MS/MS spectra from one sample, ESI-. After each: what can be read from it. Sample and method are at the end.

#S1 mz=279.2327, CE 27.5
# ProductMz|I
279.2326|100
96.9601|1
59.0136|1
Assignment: Ion formula probably C18H31O2-.

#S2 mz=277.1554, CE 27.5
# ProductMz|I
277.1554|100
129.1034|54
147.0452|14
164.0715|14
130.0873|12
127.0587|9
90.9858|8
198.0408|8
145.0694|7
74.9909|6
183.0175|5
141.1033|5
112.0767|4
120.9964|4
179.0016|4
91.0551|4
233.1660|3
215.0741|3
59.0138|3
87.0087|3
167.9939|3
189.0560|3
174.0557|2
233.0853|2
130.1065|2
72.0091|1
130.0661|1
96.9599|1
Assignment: Ion formula probably C15H21N2O3-. Likely class: Carboxylic acids and derivatives. Estimated probability 0.76.
Peaks: 59.0138 = C2H3O2-; 87.0087 = C3H3O3-; 91.0551 = C7H7-; 112.0767 = C6H10NO-; 129.1034 = C6H13N2O-; 130.0873 = C6H12NO2-; 141.1033 = C7H13N2O-; 147.0452 = C9H7O2-; 164.0715 = C9H10NO2-; 189.0560 = C11H9O3- (C4H12N2 lost); 233.1660 = C14H21N2O- (CO2 lost); 277.1554 = C15H21N2O3- precursor

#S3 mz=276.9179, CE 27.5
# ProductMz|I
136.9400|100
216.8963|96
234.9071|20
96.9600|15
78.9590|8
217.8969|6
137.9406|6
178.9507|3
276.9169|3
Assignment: Reads as inorganic or metal-containing ion. Estimated probability 0.80.

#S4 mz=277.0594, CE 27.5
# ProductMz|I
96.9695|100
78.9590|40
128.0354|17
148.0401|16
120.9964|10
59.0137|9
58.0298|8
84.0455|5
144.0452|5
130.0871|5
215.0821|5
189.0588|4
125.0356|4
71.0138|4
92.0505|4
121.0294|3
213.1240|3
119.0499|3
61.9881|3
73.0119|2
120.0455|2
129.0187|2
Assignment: Likely formula C9H15N2O6P ([M-H]-, ion C9H14N2O6P-). Estimated probability 0.77.
Ranked candidates for C9H15N2O6P [M-H]-: O=P(O)(O)OCC1OC(N2C=CC=NC2)CC1O (15%); something else (85%)
Peaks: 58.0298 = C2H4NO-; 59.0137 = C2H3O2-; 78.9590 = O3P-; 84.0455 = C4H6NO-; 96.9695 = H2O4P-; 128.0354 = C5H6NO3-; 130.0871 = C6H12NO2-; 144.0452 = C9H6NO-; 148.0401 = C8H6NO2-

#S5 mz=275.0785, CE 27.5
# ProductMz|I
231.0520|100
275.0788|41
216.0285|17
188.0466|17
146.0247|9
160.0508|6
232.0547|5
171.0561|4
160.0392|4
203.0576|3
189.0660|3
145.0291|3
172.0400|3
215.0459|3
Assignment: Ion formula probably C12H11N4O4-. Estimated probability 0.79.
Peaks: 171.0561 = C10H7N2O-; 188.0466 = C9H6N3O2- (C3H5NO2 lost); 231.0520 = C10H7N4O3- (C2H4O lost); 275.0788 = C12H11N4O4- precursor

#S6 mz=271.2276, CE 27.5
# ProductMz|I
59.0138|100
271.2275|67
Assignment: Ion formula probably C16H31O3-. Estimated probability 0.81.
Peaks: 59.0138 = C2H3O2-; 271.2275 = C16H31O3- precursor

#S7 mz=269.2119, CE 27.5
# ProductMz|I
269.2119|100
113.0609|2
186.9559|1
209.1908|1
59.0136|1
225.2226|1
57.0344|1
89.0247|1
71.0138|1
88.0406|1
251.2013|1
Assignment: Ion formula probably C16H29O3-. Estimated probability 0.76.
Peaks: 57.0344 = C3H5O-; 59.0136 = C2H3O2-; 71.0138 = C3H3O2-; 89.0247 = C3H5O3-; 113.0609 = C6H9O2-; 209.1908 = C14H25O- (C2H4O2 lost); 225.2226 = C15H29O- (CO2 lost); 251.2013 = C16H27O2- (H2O lost); 269.2119 = C16H29O3- precursor

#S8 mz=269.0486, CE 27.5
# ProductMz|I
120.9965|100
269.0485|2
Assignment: Ion formula probably C12H13O5S-. Estimated probability 0.54.
Peaks: 120.9965 = C3H5O3S-; 269.0485 = C12H13O5S- precursor

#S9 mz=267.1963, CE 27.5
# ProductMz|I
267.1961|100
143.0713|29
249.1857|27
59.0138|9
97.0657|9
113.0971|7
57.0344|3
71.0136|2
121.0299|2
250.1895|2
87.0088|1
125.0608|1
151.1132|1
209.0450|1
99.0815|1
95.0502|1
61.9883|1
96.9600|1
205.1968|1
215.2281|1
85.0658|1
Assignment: A weak lead: FA 16:2;O, C16H28O3, [M-H]-. Estimated probability 0.69.
Peaks: 57.0344 = C3H5O-; 59.0138 = C2H3O2-; 71.0136 = C3H3O2-; 87.0088 = C3H3O3-; 97.0657 = C6H9O-; 99.0815 = C6H11O-; 113.0971 = C7H13O-; 121.0299 = C7H5O2-; 125.0608 = C7H9O2-; 143.0713 = C7H11O3-; 151.1132 = C10H15O-; 249.1857 = C16H25O2- (H2O lost); 267.1961 = C16H27O3- precursor

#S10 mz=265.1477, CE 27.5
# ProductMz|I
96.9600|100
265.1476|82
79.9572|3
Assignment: [M-H]- of C12H26O4S; probably Dodecyl sulfate, CCCCCCCCCCCCOS(=O)(=O)O or a near isomer. Estimated probability 0.80.
Ranked candidates for C12H26O4S [M-H]-: Dodecyl sulfate, CCCCCCCCCCCCOS(=O)(=O)O (80%); something else (20%)
Peaks: 96.9600 = HO4S-; 265.1476 = C12H25O4S- precursor

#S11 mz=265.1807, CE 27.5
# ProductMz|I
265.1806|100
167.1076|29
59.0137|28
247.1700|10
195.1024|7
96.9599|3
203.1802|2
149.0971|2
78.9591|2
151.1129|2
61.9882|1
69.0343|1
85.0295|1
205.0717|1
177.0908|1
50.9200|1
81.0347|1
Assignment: Likely the lipid FA 16:3;O (C16H26O3, [M-H]-). Estimated probability 0.71.
Peaks: 59.0137 = C2H3O2-; 69.0343 = C4H5O-; 85.0295 = C4H5O2-; 149.0971 = C10H13O-; 151.1129 = C10H15O-; 167.1076 = C10H15O2- (C6H10O lost); 195.1024 = C11H15O3- (C5H10 lost); 203.1802 = C15H23- (CH2O3 lost); 247.1700 = C16H23O2- (H2O lost); 265.1806 = C16H25O3- precursor

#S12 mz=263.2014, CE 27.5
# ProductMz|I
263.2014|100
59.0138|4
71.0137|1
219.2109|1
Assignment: A weak lead: FA 17:3, C17H28O2, [M-H]-. Estimated probability 0.59.
Peaks: 59.0138 = C2H3O2-; 71.0137 = C3H3O2-; 263.2014 = C17H27O2- precursor

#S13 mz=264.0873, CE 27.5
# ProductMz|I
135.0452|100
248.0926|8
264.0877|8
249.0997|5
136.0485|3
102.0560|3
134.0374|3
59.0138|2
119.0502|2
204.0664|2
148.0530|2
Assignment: Mass differences fit C5H7NO3 to 135.0452. Ranked ion formulas (unconfirmed): C13H14NO5- (score 0.84, explains 79%). If right, neutral C13H15NO5, [M-H]-.

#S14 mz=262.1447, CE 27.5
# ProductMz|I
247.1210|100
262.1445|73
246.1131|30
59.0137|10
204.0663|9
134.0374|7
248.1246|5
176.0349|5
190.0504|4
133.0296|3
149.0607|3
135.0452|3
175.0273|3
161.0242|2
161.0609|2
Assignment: Tentatively 3-(4-hydroxy-3-methoxyphenyl)-N-pentylprop-2-enamide, CCCCCNC(=O)C=Cc1ccc(O)c(OC)c1 or a related isomer (C15H21NO3, [M-H]-). Likely class: Cinnamic acids and derivatives. Estimated probability 0.53.
Ranked candidates for C15H21NO3 [M-H]-: 3-(4-hydroxy-3-methoxyphenyl)-N-pentylprop-2-enamide, CCCCCNC(=O)C=Cc1ccc(O)c(OC)c1 (26%); COc1cc(C=CC(=O)NCCC(C)C)ccc1O (in silico) (5%); something else (69%)
Peaks: 59.0137 = C2H3O2-; 176.0349 = C9H6NO3- (C6H14 lost); 190.0504 = C10H8NO3- (C5H12 lost); 204.0663 = C11H10NO3- (C4H10 lost); 246.1131 = C14H16NO3- (CH4 lost); 247.1210 = C14H17NO3-•; 262.1445 = C15H20NO3- precursor

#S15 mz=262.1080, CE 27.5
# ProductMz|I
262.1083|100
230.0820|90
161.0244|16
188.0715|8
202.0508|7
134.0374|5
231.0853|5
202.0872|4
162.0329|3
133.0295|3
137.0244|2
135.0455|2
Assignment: Likely formula C14H17NO4 ([M-H]-, ion C14H16NO4-). Estimated probability 0.71.
Ranked candidates for C14H17NO4 [M-H]-: COC1CCCN1C(=O)C=Cc1ccc(O)c(O)c1 (in silico) (12%); something else (88%)
Peaks: 161.0244 = C9H5O3-; 188.0715 = C11H10NO2- (C3H6O2 lost); 202.0508 = C11H8NO3- (C3H8O lost); 202.0872 = C12H12NO2- (C2H4O2 lost); 230.0820 = C13H12NO3- (CH4O lost); 262.1083 = C14H16NO4- precursor

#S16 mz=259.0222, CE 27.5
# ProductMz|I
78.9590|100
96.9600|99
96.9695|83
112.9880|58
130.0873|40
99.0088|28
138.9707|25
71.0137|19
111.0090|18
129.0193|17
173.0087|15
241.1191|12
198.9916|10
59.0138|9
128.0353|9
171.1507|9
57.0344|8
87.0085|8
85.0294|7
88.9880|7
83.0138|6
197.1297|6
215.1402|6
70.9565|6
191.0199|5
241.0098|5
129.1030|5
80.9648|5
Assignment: Mass differences fit C6H10O5 to 96.9695, C6H12O6 to 78.9590. Fragments with one fitting formula: 128.0353 C5H6NO3-, 111.0090 C5H3O3-, 99.0088 C4H3O3-, 87.0085 C3H3O3-, 85.0294 C4H5O2-, 83.0138 C4H3O2-, 71.0137 C3H3O2-, 59.0138 C2H3O2-, 57.0344 C3H5O-.

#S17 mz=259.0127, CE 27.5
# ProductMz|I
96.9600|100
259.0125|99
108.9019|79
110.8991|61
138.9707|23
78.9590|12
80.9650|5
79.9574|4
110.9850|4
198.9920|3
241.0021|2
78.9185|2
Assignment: Likely formula C6H12O9S ([M-H]-, ion C6H11O9S-).

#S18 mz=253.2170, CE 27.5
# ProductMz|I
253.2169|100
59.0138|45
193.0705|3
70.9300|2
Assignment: Ion formula probably C16H29O2-. Estimated probability 0.52.
Ranked candidates for C16H30O2 [M-H]-: 11Z-Tetradecenyl acetate, CCC=CCCCCCCCCCCOC(C)=O (30%); something else (70%)
Peaks: 59.0138 = C2H3O2-; 253.2169 = C16H29O2- precursor

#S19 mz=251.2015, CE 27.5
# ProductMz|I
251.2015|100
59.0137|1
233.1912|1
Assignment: A weak lead: FA 16:2, C16H28O2, [M-H]-. Estimated probability 0.55.
Peaks: 59.0137 = C2H3O2-; 233.1912 = C16H25O- (H2O lost); 251.2015 = C16H27O2- precursor

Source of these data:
Source given for the study: Bassia scoparia
Mass spectrometer: Q Exactive
Study: Reference metabolome of Bassia scoparia, several tissues, redundant spectra removed
